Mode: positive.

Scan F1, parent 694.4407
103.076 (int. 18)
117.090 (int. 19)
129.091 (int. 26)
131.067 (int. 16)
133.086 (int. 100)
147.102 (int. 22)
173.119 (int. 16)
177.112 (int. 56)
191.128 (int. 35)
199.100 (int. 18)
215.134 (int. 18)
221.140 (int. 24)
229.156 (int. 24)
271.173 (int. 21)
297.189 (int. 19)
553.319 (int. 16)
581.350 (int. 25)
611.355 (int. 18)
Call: Fragments with one fitting formula: 147.102 C7H15O3+, 129.091 C7H13O2+, 103.076 C5H11O2+. tR 441 s.

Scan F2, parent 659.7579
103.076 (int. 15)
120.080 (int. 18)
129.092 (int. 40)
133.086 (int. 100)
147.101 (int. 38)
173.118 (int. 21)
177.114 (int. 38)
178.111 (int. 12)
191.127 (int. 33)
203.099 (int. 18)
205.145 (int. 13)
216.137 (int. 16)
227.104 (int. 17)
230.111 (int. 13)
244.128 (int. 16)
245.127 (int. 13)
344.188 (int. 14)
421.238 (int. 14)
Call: Fragments with one fitting formula: 173.118 C9H17O3+, 133.086 C6H13O3+, 103.076 C5H11O2+. Possible markers: 133.086 (polyethylene glycol unit). tR 443 s.

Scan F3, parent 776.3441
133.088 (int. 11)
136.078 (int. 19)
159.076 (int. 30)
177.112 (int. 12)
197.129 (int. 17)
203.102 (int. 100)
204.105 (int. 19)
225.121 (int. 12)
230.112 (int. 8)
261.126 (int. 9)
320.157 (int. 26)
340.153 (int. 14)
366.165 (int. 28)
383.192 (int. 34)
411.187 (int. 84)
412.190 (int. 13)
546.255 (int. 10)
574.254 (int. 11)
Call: Likely formula C35H49N7O13 ([M+H]+, ion C35H50N7O13+). Class: Polypeptides. tR 445 s.
Assigned peaks: 366.165 = C17H24N3O6+ | 320.157 = C11H22N5O6+ | 203.102 = C8H15N2O4+ | 197.129 = C10H17N2O2+ | 177.112 = C8H17O4+ | 159.076 = C6H11N2O3+ | 133.088 = C9H11N+•

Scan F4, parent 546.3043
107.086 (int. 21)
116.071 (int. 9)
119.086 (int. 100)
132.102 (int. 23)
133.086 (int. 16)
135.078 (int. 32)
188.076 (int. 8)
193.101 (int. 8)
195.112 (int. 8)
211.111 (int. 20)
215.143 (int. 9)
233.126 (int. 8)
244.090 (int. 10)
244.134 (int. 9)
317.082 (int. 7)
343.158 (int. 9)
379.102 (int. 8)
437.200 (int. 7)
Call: Tentative composition C30H44NO8+. This scan alone may not settle the call. tR 457 s.
Assigned peaks: 244.134 = C15H18NO2+ | 215.143 = C15H19O+ | 211.111 = C15H15O+ | 193.101 = C15H13+ | 119.086 = C9H11+ | 107.086 = C8H11+

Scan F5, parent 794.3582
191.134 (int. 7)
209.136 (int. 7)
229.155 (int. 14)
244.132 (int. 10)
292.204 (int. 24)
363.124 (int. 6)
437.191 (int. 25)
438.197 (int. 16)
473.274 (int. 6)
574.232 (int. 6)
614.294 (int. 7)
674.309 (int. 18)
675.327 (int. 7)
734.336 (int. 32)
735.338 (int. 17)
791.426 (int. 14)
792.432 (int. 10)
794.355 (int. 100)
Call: Neutral losses: C2H4O2 to 734.336, C6H12O6 to 614.294. tR 459 s.

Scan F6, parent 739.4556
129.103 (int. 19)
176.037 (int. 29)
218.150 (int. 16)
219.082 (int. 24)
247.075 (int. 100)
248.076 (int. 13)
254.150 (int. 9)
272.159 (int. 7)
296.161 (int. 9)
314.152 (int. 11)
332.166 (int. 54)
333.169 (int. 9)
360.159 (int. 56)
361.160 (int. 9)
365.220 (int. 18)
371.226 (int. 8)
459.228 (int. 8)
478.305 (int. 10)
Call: Fragments with one fitting formula: 129.103 C6H13N2O+. tR 461 s.

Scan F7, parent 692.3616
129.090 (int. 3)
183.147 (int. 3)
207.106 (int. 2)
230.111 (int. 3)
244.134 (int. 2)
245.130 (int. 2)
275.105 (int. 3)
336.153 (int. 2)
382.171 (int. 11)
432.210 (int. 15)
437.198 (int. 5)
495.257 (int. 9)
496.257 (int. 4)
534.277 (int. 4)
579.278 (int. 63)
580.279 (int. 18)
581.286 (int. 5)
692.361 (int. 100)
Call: Likely formula C35H51N5O8 ([M+Na]+, ion C35H51N5NaO8+). Class: Polypeptides. This ion alone may not settle the call. tR 463 s.
Assigned peaks: 692.361 = precursor | 581.286 = C32H41N2O8+ | 579.278 = C29H40N4NaO7+ | 495.257 = C25H36N4NaO5+ | 437.198 = C26H29O6+ | 275.105 = C17H16NaO2+ | 230.111 = C7H17N3NaO4+ | 183.147 = C8H20N2NaO+ | 129.090 = C7H13O2+

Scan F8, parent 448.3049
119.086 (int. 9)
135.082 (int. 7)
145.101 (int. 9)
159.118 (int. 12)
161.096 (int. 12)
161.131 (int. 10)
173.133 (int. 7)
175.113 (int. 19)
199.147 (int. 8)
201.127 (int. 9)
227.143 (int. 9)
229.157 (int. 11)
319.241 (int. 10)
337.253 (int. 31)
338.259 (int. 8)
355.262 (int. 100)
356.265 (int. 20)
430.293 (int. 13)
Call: Likely formula C26H41NO5 ([M+H]+, ion C26H42NO5+). Class: Steroids and steroid derivatives. tR 465 s.
Assigned peaks: 430.293 = C26H40NO4+ (loss of H2O) | 355.262 = C24H35O2+ (loss of C2H7NO3) | 337.253 = C24H33O+ | 319.241 = C24H31+ | 227.143 = C16H19O+ | 201.127 = C14H17O+ | 173.133 = C13H17+ | 161.096 = C11H13O+ | 145.101 = C11H13+ | 119.086 = C9H11+
Structure candidates for C26H41NO5 [M+H]+, most likely first: 7-oxo-glycolithocholate, CC(CCC(=O)NCC(=O)O)C1CCC2C3C(=O)CC4CC(O)CCC4(C)C3CCC12C (0.11) | CC(CCC(=O)NCC(=O)O)C1CCC2C3CC(=O)C4CC(O)CCC4(C)C3CCC12C (in silico) (0.06) | something else (0.83)

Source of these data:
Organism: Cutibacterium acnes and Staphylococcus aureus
Instrument: maXis
Method: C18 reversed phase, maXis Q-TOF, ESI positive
Material: culture XAD16 extract
Extract: methanol-water (4:1)
Strain: KPA171202 and JE2
Setting: anaerobic
Medium: BHI with XAD16
Treatment: coculture
Title: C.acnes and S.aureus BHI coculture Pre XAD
